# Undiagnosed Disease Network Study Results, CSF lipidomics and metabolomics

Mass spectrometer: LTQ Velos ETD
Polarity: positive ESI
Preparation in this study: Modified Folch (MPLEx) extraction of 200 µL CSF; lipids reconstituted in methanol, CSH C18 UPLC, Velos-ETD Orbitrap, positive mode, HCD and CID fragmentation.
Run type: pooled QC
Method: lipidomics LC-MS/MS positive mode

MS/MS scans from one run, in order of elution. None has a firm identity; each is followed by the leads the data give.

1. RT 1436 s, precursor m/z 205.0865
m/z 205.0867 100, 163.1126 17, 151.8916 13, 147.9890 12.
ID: Ion formula probably C12H13O3+.

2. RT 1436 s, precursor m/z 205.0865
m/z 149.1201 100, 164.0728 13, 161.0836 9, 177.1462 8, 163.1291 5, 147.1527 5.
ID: The ion is C12H13O3+. This scan alone may not settle the call. Some main peaks are unassigned, so the spectrum may be mixed.

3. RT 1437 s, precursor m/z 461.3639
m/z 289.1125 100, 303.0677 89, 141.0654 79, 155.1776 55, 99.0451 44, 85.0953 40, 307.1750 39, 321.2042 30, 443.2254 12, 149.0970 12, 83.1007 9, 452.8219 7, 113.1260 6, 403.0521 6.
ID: The ion is C29H49O4+. This scan alone may not settle the call. Some main peaks are unassigned, so the spectrum may be mixed.
